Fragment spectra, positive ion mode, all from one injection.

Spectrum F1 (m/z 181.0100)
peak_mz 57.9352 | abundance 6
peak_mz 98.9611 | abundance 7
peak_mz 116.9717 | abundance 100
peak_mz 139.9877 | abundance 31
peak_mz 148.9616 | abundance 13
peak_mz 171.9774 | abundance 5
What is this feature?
Reads as inorganic or metal-containing ion. Estimated probability 0.80. Elutes at 10.1 min.

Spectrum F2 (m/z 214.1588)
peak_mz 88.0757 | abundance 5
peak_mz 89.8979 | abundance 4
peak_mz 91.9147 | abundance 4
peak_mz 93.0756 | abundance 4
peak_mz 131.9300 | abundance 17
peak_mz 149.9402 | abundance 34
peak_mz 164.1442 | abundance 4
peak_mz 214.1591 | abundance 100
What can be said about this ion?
Reads as inorganic or metal-containing ion. A better scan would help confirm this. Estimated probability 0.78. Elutes at 9.5 min.

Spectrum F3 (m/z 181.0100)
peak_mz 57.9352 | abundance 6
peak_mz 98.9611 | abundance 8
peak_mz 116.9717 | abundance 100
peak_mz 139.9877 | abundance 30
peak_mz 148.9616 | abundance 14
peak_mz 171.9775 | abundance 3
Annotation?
Reads as inorganic or metal-containing ion. Estimated probability 0.80. Elutes at 9.6 min.

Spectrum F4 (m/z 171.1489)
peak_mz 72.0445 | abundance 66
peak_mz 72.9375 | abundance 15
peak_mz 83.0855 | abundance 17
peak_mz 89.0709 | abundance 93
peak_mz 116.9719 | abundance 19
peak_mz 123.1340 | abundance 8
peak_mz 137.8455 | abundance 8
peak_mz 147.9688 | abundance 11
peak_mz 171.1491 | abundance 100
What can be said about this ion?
[M+H]+ of C9H18N2O; best candidate, uncertain: 3-Cyclohexyl-1,1-dimethylurea, CN(C)C(=O)NC1CCCCC1. Estimated probability 0.58. Elutes at 10.0 min.
Chance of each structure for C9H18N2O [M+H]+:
3-Cyclohexyl-1,1-dimethylurea, CN(C)C(=O)NC1CCCCC1 (0.58)
other (0.42)

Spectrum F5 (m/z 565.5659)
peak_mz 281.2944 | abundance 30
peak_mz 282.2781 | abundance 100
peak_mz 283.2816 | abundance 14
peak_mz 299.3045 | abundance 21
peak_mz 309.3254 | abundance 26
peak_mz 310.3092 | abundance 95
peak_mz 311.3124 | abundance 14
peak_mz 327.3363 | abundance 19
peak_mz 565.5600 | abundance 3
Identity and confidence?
Likely N-[2-(hexadecanoylamino)ethyl]octadecanamide, CCCCCCCCCCCCCCCCCC(=O)NCCNC(=O)CCCCCCCCCCCCCCC or a close isomer (C36H72N2O2, [M+H]+). Likely class: Fatty Acyls. Estimated probability 0.73. Elutes at 10.1 min.
Chance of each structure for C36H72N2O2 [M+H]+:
N-[2-(hexadecanoylamino)ethyl]octadecanamide, CCCCCCCCCCCCCCCCCC(=O)NCCNC(=O)CCCCCCCCCCCCCCC (0.73)
other (0.27)

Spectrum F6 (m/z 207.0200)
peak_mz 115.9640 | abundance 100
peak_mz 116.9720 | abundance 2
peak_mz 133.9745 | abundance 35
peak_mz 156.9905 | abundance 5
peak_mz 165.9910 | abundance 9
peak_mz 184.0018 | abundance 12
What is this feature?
Reads as inorganic or metal-containing ion. A better scan would help confirm this. Estimated probability 0.78. Elutes at 9.8 min.

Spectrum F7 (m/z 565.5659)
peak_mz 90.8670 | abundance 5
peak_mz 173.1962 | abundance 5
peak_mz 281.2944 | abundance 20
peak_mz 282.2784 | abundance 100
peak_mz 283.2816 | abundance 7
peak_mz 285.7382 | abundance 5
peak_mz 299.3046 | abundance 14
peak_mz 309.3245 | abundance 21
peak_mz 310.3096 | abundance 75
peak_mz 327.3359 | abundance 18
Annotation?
Likely N-[2-(hexadecanoylamino)ethyl]octadecanamide, CCCCCCCCCCCCCCCCCC(=O)NCCNC(=O)CCCCCCCCCCCCCCC or a close isomer (C36H72N2O2, [M+H]+). Likely class: Fatty Acyls. Estimated probability 0.73. Elutes at 9.8 min.
Chance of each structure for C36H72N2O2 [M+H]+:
N-[2-(hexadecanoylamino)ethyl]octadecanamide, CCCCCCCCCCCCCCCCCC(=O)NCCNC(=O)CCCCCCCCCCCCCCC (0.73)
other (0.27)

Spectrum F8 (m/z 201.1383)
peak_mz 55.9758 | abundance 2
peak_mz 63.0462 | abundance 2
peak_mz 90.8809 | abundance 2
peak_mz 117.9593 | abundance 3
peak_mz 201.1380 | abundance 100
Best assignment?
Ion formula probably C13H17N2+. A better scan would help confirm this. Elutes at 10.1 min.

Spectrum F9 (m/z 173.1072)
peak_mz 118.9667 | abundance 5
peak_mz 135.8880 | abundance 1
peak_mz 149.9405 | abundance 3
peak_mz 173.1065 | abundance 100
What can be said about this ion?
Ion formula probably C11H13N2+. A better scan would help confirm this. Elutes at 9.6 min.

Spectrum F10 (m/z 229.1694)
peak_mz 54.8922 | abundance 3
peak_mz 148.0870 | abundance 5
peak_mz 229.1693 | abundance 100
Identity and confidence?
Ion formula probably C15H21N2+. A better scan would help confirm this. Elutes at 9.4 min.

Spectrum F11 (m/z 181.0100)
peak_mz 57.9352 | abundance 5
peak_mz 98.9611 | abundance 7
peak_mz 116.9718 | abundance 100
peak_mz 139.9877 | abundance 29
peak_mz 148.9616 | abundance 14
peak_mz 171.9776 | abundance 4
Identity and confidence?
Reads as inorganic or metal-containing ion. Estimated probability 0.80. Elutes at 9.8 min.

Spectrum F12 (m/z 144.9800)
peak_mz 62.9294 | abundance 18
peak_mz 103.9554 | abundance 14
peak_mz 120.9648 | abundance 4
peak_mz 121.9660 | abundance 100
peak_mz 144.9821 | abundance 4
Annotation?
Reads as inorganic or metal-containing ion. A better scan would help confirm this. Estimated probability 0.78. Elutes at 9.6 min.

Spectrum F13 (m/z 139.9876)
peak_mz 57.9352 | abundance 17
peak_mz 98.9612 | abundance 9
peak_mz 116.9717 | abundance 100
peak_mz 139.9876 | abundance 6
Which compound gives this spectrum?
Reads as inorganic or metal-containing ion. Estimated probability 0.80. Elutes at 9.5 min.

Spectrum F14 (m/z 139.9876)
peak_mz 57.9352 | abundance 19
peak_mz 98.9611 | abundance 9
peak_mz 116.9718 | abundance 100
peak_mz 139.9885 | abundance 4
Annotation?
Reads as inorganic or metal-containing ion. Estimated probability 0.80. Elutes at 10.1 min.

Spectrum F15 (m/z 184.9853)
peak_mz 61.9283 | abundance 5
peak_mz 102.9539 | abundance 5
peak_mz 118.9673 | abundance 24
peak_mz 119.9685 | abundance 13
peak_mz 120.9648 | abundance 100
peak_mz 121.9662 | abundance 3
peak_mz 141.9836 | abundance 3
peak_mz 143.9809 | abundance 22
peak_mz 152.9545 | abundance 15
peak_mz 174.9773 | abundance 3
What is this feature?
Reads as inorganic or metal-containing ion. Estimated probability 0.80. Elutes at 9.4 min.

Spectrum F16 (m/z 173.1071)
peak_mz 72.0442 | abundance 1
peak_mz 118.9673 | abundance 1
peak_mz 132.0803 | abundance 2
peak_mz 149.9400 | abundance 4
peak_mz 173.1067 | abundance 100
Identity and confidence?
Ion formula probably C11H13N2+. A better scan would help confirm this. Elutes at 9.4 min.

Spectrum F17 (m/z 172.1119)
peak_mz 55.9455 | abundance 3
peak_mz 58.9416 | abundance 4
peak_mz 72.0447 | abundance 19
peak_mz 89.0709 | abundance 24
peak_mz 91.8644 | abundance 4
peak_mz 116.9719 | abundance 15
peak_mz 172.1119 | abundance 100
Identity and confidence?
Ion formula probably C12H14N+. A better scan would help confirm this. Elutes at 10.3 min.

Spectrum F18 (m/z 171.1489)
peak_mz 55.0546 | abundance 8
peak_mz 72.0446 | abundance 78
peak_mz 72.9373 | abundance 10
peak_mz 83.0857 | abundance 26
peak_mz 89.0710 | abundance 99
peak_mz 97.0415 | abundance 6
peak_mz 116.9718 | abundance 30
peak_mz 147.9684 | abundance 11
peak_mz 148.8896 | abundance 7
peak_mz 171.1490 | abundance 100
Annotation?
[M+H]+ of C9H18N2O; best candidate, uncertain: 3-Cyclohexyl-1,1-dimethylurea, CN(C)C(=O)NC1CCCCC1. Estimated probability 0.58. Elutes at 9.8 min.
Chance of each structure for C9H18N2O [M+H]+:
3-Cyclohexyl-1,1-dimethylurea, CN(C)C(=O)NC1CCCCC1 (0.58)
other (0.42)

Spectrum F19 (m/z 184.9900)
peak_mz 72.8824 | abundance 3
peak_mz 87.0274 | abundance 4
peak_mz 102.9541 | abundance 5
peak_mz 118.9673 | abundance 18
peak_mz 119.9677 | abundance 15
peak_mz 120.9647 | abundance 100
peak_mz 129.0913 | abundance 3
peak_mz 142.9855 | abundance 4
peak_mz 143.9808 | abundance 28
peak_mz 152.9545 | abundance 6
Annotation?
Reads as inorganic or metal-containing ion. Estimated probability 0.80. Elutes at 10.0 min.

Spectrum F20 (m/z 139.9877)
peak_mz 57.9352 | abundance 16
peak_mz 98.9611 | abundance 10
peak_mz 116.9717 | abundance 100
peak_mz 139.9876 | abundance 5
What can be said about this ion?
Reads as inorganic or metal-containing ion. Estimated probability 0.80. Elutes at 10.4 min.

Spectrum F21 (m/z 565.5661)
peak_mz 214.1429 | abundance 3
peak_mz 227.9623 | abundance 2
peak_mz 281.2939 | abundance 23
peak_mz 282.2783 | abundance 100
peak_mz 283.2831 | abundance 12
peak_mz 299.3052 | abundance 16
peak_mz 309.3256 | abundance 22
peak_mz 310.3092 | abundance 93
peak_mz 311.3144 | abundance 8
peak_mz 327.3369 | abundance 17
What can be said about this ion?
Likely N-[2-(hexadecanoylamino)ethyl]octadecanamide, CCCCCCCCCCCCCCCCCC(=O)NCCNC(=O)CCCCCCCCCCCCCCC or a close isomer (C36H72N2O2, [M+H]+). Likely class: Fatty Acyls. Estimated probability 0.73. Elutes at 10.3 min.
Chance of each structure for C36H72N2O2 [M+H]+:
N-[2-(hexadecanoylamino)ethyl]octadecanamide, CCCCCCCCCCCCCCCCCC(=O)NCCNC(=O)CCCCCCCCCCCCCCC (0.73)
other (0.27)

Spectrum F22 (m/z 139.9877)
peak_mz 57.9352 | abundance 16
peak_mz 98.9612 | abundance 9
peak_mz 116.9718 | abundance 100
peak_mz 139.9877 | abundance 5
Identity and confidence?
Reads as inorganic or metal-containing ion. Estimated probability 0.80. Elutes at 9.7 min.

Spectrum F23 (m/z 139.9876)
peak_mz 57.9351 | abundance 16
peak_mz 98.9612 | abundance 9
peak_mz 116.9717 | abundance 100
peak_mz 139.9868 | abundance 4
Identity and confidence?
Reads as inorganic or metal-containing ion. Estimated probability 0.80. Elutes at 9.9 min.

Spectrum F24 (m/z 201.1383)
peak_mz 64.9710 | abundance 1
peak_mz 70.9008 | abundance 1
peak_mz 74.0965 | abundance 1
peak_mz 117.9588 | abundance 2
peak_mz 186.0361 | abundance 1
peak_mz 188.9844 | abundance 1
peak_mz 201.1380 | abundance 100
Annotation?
Composition C13H17N2+; not identified further. A better scan would help confirm this. Elutes at 9.6 min.

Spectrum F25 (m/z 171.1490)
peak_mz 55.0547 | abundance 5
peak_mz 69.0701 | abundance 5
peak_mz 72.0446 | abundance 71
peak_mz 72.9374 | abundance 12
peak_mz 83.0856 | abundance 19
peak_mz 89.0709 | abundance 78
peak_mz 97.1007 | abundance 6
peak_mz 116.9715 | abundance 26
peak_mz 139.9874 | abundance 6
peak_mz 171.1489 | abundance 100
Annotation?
[M+H]+ of C9H18N2O; best candidate, uncertain: 3-Cyclohexyl-1,1-dimethylurea, CN(C)C(=O)NC1CCCCC1. Estimated probability 0.58. Elutes at 9.4 min.
Chance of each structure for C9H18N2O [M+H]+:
3-Cyclohexyl-1,1-dimethylurea, CN(C)C(=O)NC1CCCCC1 (0.58)
other (0.42)

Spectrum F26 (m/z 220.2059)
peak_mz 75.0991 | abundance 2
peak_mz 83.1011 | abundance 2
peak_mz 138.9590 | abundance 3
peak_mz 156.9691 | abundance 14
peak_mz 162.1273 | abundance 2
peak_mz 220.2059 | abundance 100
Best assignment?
Reads as inorganic or metal-containing ion. Estimated probability 0.80. Elutes at 9.4 min.

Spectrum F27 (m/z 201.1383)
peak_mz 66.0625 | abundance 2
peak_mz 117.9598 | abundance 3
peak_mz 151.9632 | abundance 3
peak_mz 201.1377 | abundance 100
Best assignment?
Ion formula probably C13H17N2+. A better scan would help confirm this. Elutes at 10.3 min.

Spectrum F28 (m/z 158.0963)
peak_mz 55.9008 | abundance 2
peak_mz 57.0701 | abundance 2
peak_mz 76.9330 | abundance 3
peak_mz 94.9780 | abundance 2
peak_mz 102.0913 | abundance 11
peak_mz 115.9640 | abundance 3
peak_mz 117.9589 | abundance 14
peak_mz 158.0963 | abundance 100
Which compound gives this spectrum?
Reads as inorganic or metal-containing ion. A better scan would help confirm this. Estimated probability 0.78. Elutes at 9.5 min.

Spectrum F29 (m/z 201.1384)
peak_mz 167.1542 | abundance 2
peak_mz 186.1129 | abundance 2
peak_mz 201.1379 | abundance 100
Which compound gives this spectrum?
Ion formula probably C13H17N2+. A better scan would help confirm this. Elutes at 9.8 min.

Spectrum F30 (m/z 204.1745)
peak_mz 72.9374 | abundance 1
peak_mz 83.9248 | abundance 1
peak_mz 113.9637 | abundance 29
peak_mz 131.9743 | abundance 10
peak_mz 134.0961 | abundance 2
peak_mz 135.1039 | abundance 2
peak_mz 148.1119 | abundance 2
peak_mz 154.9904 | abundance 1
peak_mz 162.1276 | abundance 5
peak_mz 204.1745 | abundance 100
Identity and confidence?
Neutral losses: C3H6 to 162.1276. Ion formula probably C14H22N+. A better scan would help confirm this. Elutes at 9.4 min.

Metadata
Organism: Rattus
Mass spectrometer: Q Exactive
Preparation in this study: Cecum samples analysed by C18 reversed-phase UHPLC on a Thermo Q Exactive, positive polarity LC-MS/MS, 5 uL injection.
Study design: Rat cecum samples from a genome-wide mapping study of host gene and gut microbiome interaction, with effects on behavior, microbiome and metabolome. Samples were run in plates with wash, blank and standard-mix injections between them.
Material: cecum
Method: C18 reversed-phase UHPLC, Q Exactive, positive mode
Project: SEED - Rat Cecum
